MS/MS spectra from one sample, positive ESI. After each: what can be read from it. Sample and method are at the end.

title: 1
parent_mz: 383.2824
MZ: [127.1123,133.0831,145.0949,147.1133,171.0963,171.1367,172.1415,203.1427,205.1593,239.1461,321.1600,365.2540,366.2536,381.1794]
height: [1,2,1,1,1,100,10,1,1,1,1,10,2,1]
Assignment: Likely formula C18H36O7 ([M+NH4]+, ion C18H40NO7+). The selected precursor is its M+1 isotope peak. (p = 0.71). RT = 5.0 min

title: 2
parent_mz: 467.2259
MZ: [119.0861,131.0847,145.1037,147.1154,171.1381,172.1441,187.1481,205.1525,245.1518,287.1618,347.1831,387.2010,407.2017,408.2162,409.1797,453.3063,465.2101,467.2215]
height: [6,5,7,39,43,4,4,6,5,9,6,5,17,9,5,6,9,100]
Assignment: Mass differences fit C6H12O6 to 287.1618. Best ion formula, uncertain: C22H36NaO9+. This scan alone may not settle the call. (p = 0.75). RT = 5.0 min

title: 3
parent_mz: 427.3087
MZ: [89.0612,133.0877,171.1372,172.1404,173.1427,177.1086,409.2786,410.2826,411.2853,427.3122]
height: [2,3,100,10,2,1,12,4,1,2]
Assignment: Candidate ion formulas, none certain: C25H39N4O2+, score 0.15; C23H44N2O3P+, score 0.08. RT = 5.0 min

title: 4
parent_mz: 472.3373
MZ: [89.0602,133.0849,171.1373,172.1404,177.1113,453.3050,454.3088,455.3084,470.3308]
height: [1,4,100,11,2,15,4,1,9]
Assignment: Candidate ion formulas, none certain: C24H46N3O6+, score 0.40. RT = 5.0 min

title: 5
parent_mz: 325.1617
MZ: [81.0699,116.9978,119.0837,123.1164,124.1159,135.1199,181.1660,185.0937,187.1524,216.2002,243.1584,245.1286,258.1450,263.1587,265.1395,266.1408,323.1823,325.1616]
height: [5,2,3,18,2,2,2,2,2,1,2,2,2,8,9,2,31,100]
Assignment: Mass differences fit C2H4O2 to 265.1395. Best ion formula, uncertain: C15H26NaO6+. This scan alone may not settle the call. RT = 5.1 min

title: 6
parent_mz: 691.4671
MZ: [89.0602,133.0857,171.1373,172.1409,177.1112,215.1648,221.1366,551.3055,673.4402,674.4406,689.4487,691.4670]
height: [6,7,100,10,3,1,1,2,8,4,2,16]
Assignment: [M+NH4]+ of C32H64O14; best candidate, uncertain: CCCCCCCC(=O)OCCOCCOCCOCCOCCOCCOCCOCCOCCOCCOCCOCCO. The selected precursor is its M+1 isotope peak. (p = 0.55). RT = 5.1 min

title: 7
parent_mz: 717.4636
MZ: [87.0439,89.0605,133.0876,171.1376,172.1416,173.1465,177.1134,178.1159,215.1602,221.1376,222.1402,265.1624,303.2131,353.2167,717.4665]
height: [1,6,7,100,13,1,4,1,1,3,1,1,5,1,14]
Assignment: [M+H]+ of C34H68O15, probably CCCCCCCC(=O)OCCOCCOCCOCCOCCOCCOCCOCCOCCOCCOCCOCCOCCO. Class: Fatty Acyls. (p = 0.75). RT = 5.1 min.
Candidates for C34H68O15 [M+H]+, with the chance of each: 0.75 CCCCCCCC(=O)OCCOCCOCCOCCOCCOCCOCCOCCOCCOCCOCCOCCOCCO | 0.25 other

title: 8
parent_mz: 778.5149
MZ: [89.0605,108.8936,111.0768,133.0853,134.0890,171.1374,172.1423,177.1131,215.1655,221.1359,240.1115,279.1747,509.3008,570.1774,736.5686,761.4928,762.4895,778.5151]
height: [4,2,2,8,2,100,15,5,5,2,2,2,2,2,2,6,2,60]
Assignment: Best ion formula, uncertain: C36H76NO16+. This ion alone may not settle the call. (p = 0.80). RT = 5.1 min

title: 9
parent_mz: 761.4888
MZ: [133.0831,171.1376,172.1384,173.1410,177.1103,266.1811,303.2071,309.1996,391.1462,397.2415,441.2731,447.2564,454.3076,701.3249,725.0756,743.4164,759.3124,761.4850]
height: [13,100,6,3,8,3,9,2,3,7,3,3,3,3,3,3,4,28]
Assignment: Best ion formula, uncertain: C36H73O16+. (p = 0.80). RT = 5.1 min.
Candidates for C36H72O16 [M+H]+, with the chance of each: 0.14 CCCCC(CC)C(=O)OCCOCCOCCOCCOCCOCCOCCOCCOCCOCCOCCOCCOCCOCCO | 0.11 CCCCCCCC(=O)OCCOCCOCCOCCOCCOCCOCCOCCOCCOCCOCCOCCOCCOCCO | 0.75 other

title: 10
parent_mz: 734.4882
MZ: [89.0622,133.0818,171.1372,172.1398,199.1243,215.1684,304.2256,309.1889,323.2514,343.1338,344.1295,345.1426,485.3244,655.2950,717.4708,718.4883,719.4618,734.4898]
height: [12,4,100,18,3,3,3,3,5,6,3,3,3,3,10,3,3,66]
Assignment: Best ion formula, uncertain: C34H72NO15+. This ion alone may not settle the call. (p = 0.80). RT = 5.2 min

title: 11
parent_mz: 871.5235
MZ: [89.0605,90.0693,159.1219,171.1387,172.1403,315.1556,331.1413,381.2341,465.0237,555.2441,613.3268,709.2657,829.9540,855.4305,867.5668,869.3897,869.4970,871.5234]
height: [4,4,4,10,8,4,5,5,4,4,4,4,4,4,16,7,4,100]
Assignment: Best ion formula, uncertain: C40H80NaO18+. This ion alone may not settle the call. RT = 5.2 min

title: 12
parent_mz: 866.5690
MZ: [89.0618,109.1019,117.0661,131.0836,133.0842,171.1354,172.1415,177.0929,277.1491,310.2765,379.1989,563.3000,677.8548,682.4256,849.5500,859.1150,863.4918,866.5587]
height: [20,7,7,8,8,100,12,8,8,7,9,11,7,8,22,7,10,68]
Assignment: Best ion formula, uncertain: C40H84NO18+. This scan alone may not settle the call. Much of the strong signal is not assigned to this ion. RT = 5.2 min

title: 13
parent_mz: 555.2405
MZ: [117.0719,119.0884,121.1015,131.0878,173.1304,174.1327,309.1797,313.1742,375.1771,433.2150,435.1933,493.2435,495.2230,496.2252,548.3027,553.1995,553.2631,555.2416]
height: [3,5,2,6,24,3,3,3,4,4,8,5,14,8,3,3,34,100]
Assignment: Mass differences fit C6H12O6 to 375.1771. Best ion formula, uncertain: C25H40NaO12+. This scan alone may not settle the call. RT = 5.2 min

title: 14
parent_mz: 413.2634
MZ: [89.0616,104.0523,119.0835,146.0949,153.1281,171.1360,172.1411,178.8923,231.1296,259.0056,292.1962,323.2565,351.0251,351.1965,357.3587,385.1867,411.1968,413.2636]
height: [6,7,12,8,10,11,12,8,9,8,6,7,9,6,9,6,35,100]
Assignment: Best ion formula, uncertain: C24H38NaO4+. This scan alone may not settle the call. RT = 5.2 min

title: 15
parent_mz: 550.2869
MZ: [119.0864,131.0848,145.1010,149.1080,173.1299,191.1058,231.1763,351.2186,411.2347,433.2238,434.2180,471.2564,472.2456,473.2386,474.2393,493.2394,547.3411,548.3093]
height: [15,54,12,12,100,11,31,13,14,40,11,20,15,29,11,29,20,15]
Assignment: Best ion formula, uncertain: C25H44NO12+. This scan alone may not settle the call. RT = 5.2 min

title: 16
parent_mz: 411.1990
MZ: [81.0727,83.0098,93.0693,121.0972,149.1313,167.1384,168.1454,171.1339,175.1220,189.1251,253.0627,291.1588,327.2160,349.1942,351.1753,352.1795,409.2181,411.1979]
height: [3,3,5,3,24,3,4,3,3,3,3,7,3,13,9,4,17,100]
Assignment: Mass differences fit C2H4O2 to 351.1753. Best ion formula, uncertain: C19H32NaO8+. RT = 5.2 min

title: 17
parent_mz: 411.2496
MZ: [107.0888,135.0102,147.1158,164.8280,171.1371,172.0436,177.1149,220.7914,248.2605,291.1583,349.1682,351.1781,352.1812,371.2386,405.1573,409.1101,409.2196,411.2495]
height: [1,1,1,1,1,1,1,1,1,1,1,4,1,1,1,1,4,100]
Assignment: Best ion formula, uncertain: C24H36NaO4+. This scan alone may not settle the call. RT = 5.2 min

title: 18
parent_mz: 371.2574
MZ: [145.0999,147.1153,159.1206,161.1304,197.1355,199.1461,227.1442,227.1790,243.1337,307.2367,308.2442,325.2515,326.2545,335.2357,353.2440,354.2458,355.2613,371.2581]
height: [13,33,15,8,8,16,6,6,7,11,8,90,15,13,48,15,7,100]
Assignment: Mass differences fit 2 H2O to 335.2357, CH2O2 to 325.2515. Ion formula C24H35O3+; adduct and structure open. This scan alone may not settle the call. RT = 5.3 min

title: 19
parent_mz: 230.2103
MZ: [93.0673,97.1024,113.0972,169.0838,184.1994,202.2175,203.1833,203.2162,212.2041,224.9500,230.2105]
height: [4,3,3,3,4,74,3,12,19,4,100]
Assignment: Ion formula C13H28NO2+; adduct and structure open. This scan alone may not settle the call. RT = 5.3 min

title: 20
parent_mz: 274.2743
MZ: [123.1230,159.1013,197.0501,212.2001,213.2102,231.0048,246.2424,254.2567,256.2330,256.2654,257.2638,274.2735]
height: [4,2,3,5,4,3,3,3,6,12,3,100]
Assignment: Mass differences fit C2H4 to 246.2424. Best ion formula, uncertain: C16H36NO2+. RT = 5.3 min

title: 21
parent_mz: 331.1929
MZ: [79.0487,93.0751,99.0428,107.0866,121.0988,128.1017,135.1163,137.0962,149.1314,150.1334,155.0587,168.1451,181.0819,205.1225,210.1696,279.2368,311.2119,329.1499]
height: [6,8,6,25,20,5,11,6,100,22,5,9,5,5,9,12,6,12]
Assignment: Best ion formula, uncertain: C17H29O6+. The selected precursor is its M+2 isotope peak. (p = 0.53). RT = 5.3 min

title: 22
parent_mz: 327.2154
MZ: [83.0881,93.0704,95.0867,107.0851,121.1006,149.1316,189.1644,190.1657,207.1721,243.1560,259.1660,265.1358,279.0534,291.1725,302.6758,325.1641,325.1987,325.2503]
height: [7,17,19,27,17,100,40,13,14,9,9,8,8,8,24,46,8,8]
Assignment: Best ion formula, uncertain: C18H31O5+. This scan alone may not settle the call. (p = 0.82). RT = 5.3 min

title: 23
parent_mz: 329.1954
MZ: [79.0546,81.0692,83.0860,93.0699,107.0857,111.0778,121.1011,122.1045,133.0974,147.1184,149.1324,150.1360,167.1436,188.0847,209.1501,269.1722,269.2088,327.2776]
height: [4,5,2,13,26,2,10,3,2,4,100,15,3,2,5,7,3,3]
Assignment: Mass differences fit C6H12O6 to 149.1324. Likely formula C17H28O6 ([M+H]+, ion C17H29O6+). Class: Carboxylic acids and derivatives. (p = 0.88). RT = 5.3 min

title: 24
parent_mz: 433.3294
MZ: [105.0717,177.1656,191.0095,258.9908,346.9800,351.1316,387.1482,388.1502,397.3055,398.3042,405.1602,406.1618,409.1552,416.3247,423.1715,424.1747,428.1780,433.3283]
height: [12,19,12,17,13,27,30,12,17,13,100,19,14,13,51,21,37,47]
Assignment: Ion formula C27H45O4+; adduct and structure open. This scan alone may not settle the call. Much of the strong signal is not assigned to this ion. RT = 5.3 min

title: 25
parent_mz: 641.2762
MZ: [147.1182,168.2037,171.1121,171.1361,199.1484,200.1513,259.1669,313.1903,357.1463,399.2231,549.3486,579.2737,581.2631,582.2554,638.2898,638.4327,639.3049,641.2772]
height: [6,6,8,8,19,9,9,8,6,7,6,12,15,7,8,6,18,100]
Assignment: Best ion formula, uncertain: C29H46NaO14+. This scan alone may not settle the call. RT = 5.3 min

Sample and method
Organism or sample type: Homo sapiens
Instrument: maXis impact HD
Study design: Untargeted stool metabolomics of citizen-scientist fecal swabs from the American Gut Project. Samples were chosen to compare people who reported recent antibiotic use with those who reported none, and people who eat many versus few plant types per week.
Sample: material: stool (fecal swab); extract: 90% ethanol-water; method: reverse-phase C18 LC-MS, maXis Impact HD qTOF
Title: American Gut Phase 1 - Metabolomics
Keywords: human, stool, fecal, metabolome
